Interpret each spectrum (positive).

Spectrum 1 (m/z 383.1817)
- 177.066 | 83 (C9H9N2O2+),
- 191.083 | 142 (C10H11N2O2+),
- 209.130 | 86,
- 233.092 | 128 (C12H13N2O3+),
- 251.104 | 111 (C12H15N2O4+),
- 305.148 | 300,
- 335.161 | 121 (C17H23N2O5+ (loss of CH4O2)),
- 347.160 | 166 (C18H23N2O5+ (loss of 2 H2O)),
- 365.171 | 281 (C18H25N2O6+ (loss of H2O)),
- 383.182 | 1000 (precursor)
ID: Ion formula probably C18H27N2O7+. Estimated probability 0.78. Retention 173 s.

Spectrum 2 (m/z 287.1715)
- 70.066 | 375 (C4H8N+),
- 116.070 | 358 (C5H10NO2+),
- 174.087 | 667 (C6H12N3O3+),
- 175.120 | 456 (C6H15N4O2+),
- 181.134 | 435 (C10H17N2O+),
- 208.100 | 512,
- 209.107 | 437,
- 228.123 | 465 (C11H18NO4+ (loss of CH5N3)),
- 269.128 | 1000,
- 287.172 | 951 (precursor)
ID: C12H23N4O4+; most likely C12H22N4O4 as [M+H]+. No structure assigned. Class: Carboxylic acids and derivatives. A better scan would help confirm this. Estimated probability 0.85. Retention 178 s.
Ranked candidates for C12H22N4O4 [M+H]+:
CCCCC(=O)C(=O)NC(CCCNC(=N)N)C(=O)O (in silico) 0.05
CC(=O)CCCC(=O)NC(CCCNC(=N)N)C(=O)O (in silico) 0.03
CC(C)CC(=O)C(=O)NC(CCCNC(=N)N)C(=O)O (in silico) 0.03
not listed 0.89

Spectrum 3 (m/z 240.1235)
- 120.079 | 31,
- 126.055 | 1000 (C6H8NO2+),
- 127.057 | 54,
- 144.081 | 183 (C10H10N+ (loss of C2H8O4)),
- 153.138 | 50,
- 195.091 | 161,
- 195.150 | 47,
- 238.087 | 47,
- 240.123 | 243 (precursor)
ID: C12H18NO4+; most likely C12H17NO4 as [M+H]+. No structure assigned. Estimated probability 0.78. Retention 182 s.

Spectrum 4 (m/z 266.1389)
- 105.069 | 101,
- 119.072 | 97,
- 120.079 | 105,
- 129.069 | 73 (C10H9+),
- 131.071 | 67 (C6H11O3+),
- 146.097 | 1000 (C10H12N+),
- 147.098 | 85,
- 177.102 | 69,
- 192.101 | 122 (C11H14NO2+ (loss of C3H6O2)),
- 220.135 | 175
ID: Ion formula probably C14H20NO4+. The call may need more than this one scan. Estimated probability 0.67. Retention 194 s.

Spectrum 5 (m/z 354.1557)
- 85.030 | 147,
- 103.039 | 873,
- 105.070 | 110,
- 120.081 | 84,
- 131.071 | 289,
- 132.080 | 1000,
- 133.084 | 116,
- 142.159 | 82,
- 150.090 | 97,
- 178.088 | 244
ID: Fragments with one fitting formula: 142.159 C9H20N+, 132.080 C9H10N+, 131.071 C6H11O3+, 120.081 C8H10N+, 105.070 C8H9+, 103.039 C4H7O3+. Retention 194 s.

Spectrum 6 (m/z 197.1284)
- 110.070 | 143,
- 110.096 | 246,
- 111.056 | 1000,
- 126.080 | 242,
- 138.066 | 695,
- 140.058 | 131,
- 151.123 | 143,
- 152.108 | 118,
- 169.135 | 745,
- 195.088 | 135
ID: C10H17N2O2+; most likely C10H16N2O2 as [M+H]+. No structure assigned. Retention 195 s.

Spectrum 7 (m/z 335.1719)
- 70.066 | 740 (C4H8N+),
- 112.087 | 648 (C5H10N3+),
- 119.049 | 171 (C8H7O+),
- 120.081 | 284 (C8H10N+),
- 142.122 | 142 (C8H16NO+),
- 143.118 | 242 (C7H15N2O+),
- 147.044 | 344 (C9H7O2+),
- 175.040 | 830 (C10H7O3+),
- 207.065 | 1000 (C11H11O4+),
- 333.182 | 174
ID: C16H23N4O4+; most likely C16H22N4O4 as [M+H]+. No structure assigned. Estimated probability 0.79. Retention 198 s.
Ranked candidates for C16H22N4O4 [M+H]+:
COc1cc(C=CC(=O)NC2CCCN2C(=N)N)cc(OC)c1O (in silico) 0.14
not listed 0.86

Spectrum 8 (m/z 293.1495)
- 99.043 | 245,
- 120.080 | 148 (C8H10N+),
- 123.117 | 195 (C9H15+),
- 145.050 | 275 (C6H9O4+),
- 161.070 | 513 (C9H9N2O+),
- 178.079 | 296 (C14H10+•),
- 179.082 | 1000 (C9H11N2O2+),
- 202.106 | 312,
- 216.123 | 147 (C10H18NO4+ (loss of C5H3N)),
- 293.150 | 837 (precursor)
ID: Ion formula probably C15H21N2O4+. Estimated probability 0.65. Retention 199 s.

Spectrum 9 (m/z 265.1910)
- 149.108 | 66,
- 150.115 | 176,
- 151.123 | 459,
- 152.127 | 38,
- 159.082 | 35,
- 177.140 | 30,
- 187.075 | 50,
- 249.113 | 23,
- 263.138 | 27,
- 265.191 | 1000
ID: Candidate ion formulas, none certain: C15H25N2O2+ (score 0.54, explains 49%). The first would be C15H24N2O2 as [M+H]+. If C15H25N2O2+: fragment formulas: 177.140 C11H17N2+, 151.123 C9H15N2+, 149.108 C9H13N2+. Retention 210 s.

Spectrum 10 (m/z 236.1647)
- 79.055 | 75 (C6H7+),
- 103.053 | 343 (C8H7+),
- 105.070 | 621 (C8H9+),
- 107.050 | 119 (C7H7O+),
- 120.080 | 869 (C8H10N+),
- 134.097 | 752 (C9H12N+),
- 135.099 | 73,
- 190.159 | 1000 (C13H20N+ (loss of CH2O2)),
- 191.163 | 85,
- 236.162 | 73 (precursor)
ID: [M+H]+ of C14H21NO2; a weak lead is 2-(pentylamino)-3-phenylpropanoic acid, CCCCCNC(Cc1ccccc1)C(=O)O or something close to it. Class: Carboxylic acids and derivatives. Estimated probability 0.51. Retention 211 s.
Ranked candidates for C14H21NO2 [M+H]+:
2-(pentylamino)-3-phenylpropanoic acid, CCCCCNC(Cc1ccccc1)C(=O)O 0.39
2-(3-methylbutylamino)-3-phenylpropanoic acid, CC(C)CCNC(Cc1ccccc1)C(=O)O 0.16
not listed 0.45

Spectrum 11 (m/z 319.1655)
- 105.069 | 98 (C8H9+),
- 130.066 | 105,
- 158.115 | 93,
- 163.122 | 159,
- 190.074 | 344 (C10H10N2O2+•),
- 204.089 | 203 (C11H12N2O2+•),
- 205.098 | 819 (C11H13N2O2+),
- 206.102 | 94,
- 317.187 | 188,
- 319.166 | 1000 (precursor)
ID: C17H23N2O4+; most likely C17H22N2O4 as [M+H]+. No structure assigned. Estimated probability 0.80. Retention 212 s.

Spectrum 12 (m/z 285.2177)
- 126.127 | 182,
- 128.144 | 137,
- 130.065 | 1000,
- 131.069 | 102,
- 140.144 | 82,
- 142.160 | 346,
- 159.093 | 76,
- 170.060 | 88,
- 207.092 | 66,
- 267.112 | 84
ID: Candidate ion formulas, none certain: C15H29N2O3+ (score 0.55, explains 57%). The first would be C15H28N2O3 as [M+H]+. If C15H29N2O3+: assigned ions: 142.160 C9H20N+, 140.144 C9H18N+, 130.065 C9H8N+, 128.144 C8H18N+, 126.127 C8H16N+. Retention 212 s.

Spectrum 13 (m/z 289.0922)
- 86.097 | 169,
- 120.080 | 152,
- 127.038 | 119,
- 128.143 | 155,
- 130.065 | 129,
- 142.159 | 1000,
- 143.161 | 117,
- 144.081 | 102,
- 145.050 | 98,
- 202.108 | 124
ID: Fragments with one fitting formula: 130.065 C9H8N+, 86.097 C5H12N+. Retention 214 s.

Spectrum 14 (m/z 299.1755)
- 149.108 | 78 (C9H13N2+),
- 150.114 | 78,
- 151.124 | 254 (C9H15N2+),
- 163.122 | 51 (C10H15N2+),
- 186.092 | 60 (C12H12NO+),
- 202.106 | 60,
- 207.111 | 47,
- 208.120 | 109 (C11H16N2O2+•),
- 297.160 | 54,
- 299.176 | 1000 (precursor)
ID: Ion formula probably C18H23N2O2+. Estimated probability 0.52. Retention 217 s.

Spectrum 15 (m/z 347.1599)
- 126.091 | 286 (C7H12NO+),
- 152.070 | 201 (C8H10NO2+),
- 154.087 | 1000 (C8H12NO2+),
- 158.096 | 154,
- 218.072 | 82,
- 233.094 | 219,
- 299.103 | 79 (C16H15N2O4+ (loss of C2H8O)),
- 327.106 | 99,
- 345.189 | 149,
- 347.164 | 220 (precursor)
ID: C18H23N2O5+; most likely C18H22N2O5 as [M+H]+. No structure assigned. Estimated probability 0.71. Retention 222 s.

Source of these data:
Source given for the study: food metagenome
Mass spectrometer: maXis
Preparation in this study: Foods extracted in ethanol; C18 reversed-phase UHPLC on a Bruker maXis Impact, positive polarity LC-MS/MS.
Material: food
Method: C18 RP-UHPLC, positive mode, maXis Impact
Dose: 1x dilution
Extract: ethanol
Title: FOOD Project - Plate 1
MassIVE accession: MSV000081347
